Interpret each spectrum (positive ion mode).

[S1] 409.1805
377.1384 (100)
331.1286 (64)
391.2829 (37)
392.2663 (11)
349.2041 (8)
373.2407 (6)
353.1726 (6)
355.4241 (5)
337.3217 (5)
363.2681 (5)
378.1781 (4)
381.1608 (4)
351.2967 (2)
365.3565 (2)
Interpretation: Tentative composition C23H25N2O5+. A better scan would help confirm this. Observed at 381 s.

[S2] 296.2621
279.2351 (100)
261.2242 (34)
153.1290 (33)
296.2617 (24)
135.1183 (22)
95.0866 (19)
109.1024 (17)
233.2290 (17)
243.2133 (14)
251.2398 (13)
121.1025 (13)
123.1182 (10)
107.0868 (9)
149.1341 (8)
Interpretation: Tentative composition C18H34NO2+. A better scan would help confirm this. Observed at 447 s.
Peak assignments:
- 95.0866 = C7H11+
- 107.0868 = C8H11+ (loss of C10H23NO2)
- 109.1024 = C8H13+ (loss of C10H21NO2)
- 121.1025 = C9H13+ (loss of C9H21NO2)
- 123.1182 = C9H15+ (loss of C9H19NO2)
- 135.1183 = C10H15+ (loss of C8H19NO2)
- 149.1341 = C11H17+ (loss of C7H17NO2)
- 153.1290 = C10H17O+ (loss of C8H17NO)
- 233.2290 = C17H29+ (loss of CH5NO2)
- 243.2133 = C18H27+ (loss of 2 H2O + NH3)
- 251.2398 = C17H31O+ (loss of CH3NO)
- 261.2242 = C18H29O+ (loss of H2O + NH3)
- 279.2351 = C18H31O2+ (loss of NH3)
- 296.2617 = precursor

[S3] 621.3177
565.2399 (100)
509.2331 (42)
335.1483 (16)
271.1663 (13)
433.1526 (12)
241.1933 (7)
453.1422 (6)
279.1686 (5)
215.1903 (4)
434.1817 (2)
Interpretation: The ion is C33H51O7P2+. A better scan would help confirm this. Observed at 483 s.

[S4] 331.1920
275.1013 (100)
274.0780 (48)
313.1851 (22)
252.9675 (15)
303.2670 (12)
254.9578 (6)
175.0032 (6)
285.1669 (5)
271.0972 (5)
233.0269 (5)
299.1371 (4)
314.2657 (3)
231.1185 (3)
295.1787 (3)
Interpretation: Tentative composition C18H28NaO4+. Another ion of the same compound would help confirm this. Some main peaks are unassigned, so the spectrum may be mixed. Observed at 486 s.

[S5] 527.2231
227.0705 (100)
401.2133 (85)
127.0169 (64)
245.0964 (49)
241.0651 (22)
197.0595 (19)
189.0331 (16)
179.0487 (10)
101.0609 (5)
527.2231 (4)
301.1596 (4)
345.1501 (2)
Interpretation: Ion C22H41O10P2+, likely [M+H]+ of C22H40O10P2; structure open. Observed at 398 s.
Candidates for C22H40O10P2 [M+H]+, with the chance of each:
- COP(=O)(OC)OCC(CO)(CO)COP(=O)(OC)Oc1ccc(C(C)(C)C)cc1C(C)(C)C (in silico) (14%)
- none of these (86%)
Peak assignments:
- 101.0609 = C5H9O2+
- 127.0169 = C2H8O4P+
- 179.0487 = C6H12O4P+
- 189.0331 = C7H10O4P+
- 197.0595 = C6H14O5P+
- 401.2133 = C20H34O6P+ (loss of C2H7O4P)
- 527.2231 = precursor

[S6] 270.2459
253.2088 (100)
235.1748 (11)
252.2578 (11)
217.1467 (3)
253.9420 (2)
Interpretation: Tentative composition C16H32NO2+. A better scan would help confirm this. Some main peaks are unassigned, so the spectrum may be mixed. Observed at 434 s.

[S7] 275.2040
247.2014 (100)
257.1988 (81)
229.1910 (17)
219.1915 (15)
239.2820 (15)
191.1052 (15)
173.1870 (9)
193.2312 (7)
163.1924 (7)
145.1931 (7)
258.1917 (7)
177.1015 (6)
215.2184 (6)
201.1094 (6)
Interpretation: The ion is C18H27O2+. A better scan would help confirm this. Some main peaks are unassigned, so the spectrum may be mixed. Observed at 389 s.

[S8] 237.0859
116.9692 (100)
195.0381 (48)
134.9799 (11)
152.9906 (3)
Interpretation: Probably not a sample metabolite as such: calcium adduct ion, CaC8H21O3S+. A better scan would help confirm this. Observed at 493 s.

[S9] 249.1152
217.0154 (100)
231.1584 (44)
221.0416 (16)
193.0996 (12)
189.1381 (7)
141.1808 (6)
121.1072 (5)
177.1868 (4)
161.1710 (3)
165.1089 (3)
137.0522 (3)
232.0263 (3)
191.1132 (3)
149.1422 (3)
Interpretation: Tentative composition C14H17O4+. A better scan would help confirm this. Some main peaks are unassigned, so the spectrum may be mixed. Observed at 461 s.

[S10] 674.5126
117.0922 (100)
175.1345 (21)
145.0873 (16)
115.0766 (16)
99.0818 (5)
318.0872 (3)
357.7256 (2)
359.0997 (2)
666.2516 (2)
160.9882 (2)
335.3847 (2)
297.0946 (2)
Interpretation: Tentatively PPG (11), CC(O)COC(C)COC(C)COC(C)COC(C)COC(C)COC(C)COC(C)COC(C)COC(C)COC(C)CO (C33H68O12, [M+NH4]+). Likely class: Organooxygen compounds. Observed at 464 s.
Candidates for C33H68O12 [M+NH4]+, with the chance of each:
- PPG (11), CC(O)COC(C)COC(C)COC(C)COC(C)COC(C)COC(C)COC(C)COC(C)COC(C)COC(C)CO (68%)
- none of these (32%)
Peak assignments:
- 99.0818 = C6H11O+
- 115.0766 = C6H11O2+
- 117.0922 = C6H13O2+
- 145.0873 = C7H13O3+
- 175.1345 = C9H19O3+

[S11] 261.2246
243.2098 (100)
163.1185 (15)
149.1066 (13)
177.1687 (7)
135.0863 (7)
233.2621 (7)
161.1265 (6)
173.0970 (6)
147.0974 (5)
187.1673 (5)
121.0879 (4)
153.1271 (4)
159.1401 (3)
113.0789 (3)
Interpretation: Tentative composition C18H29O+. A better scan would help confirm this. Observed at 455 s.

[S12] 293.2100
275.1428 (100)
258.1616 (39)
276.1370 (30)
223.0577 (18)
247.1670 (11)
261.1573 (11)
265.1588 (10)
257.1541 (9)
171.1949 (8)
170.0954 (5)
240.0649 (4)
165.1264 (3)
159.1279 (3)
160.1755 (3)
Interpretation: Tentative composition C18H29O3+. A better scan would help confirm this. Some main peaks are unassigned, so the spectrum may be mixed. Observed at 379 s.

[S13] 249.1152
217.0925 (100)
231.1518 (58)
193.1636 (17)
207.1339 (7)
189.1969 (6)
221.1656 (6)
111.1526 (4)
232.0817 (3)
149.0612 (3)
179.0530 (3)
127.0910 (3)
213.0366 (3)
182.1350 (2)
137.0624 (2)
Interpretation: Tentative composition C14H17O4+. A better scan would help confirm this. Some main peaks are unassigned, so the spectrum may be mixed. Observed at 398 s.

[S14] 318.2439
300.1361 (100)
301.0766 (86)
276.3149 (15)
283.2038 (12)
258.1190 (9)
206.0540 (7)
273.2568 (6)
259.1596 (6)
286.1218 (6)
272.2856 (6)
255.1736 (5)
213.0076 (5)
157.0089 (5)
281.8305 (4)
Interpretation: Tentative composition C20H32NO2+. A better scan would help confirm this. Some main peaks are unassigned, so the spectrum may be mixed. Observed at 436 s.

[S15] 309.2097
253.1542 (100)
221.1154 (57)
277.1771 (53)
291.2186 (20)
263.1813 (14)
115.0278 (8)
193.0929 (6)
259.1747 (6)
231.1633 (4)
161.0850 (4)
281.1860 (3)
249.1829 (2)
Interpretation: The ion is C18H29O4+. A better scan would help confirm this. Some main peaks are unassigned, so the spectrum may be mixed. Observed at 476 s.

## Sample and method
Organism or sample type: Mus musculus
Acquired on: LTQ Orbitrap Velos
Preparation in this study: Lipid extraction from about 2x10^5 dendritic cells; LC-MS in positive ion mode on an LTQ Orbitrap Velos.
Treatment: untreated
Method: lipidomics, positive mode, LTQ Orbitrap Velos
Time: 0 h
Material: dendritic cells
Study: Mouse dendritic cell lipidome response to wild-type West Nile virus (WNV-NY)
Tags: omics, proteomics, West Nile virus
MassIVE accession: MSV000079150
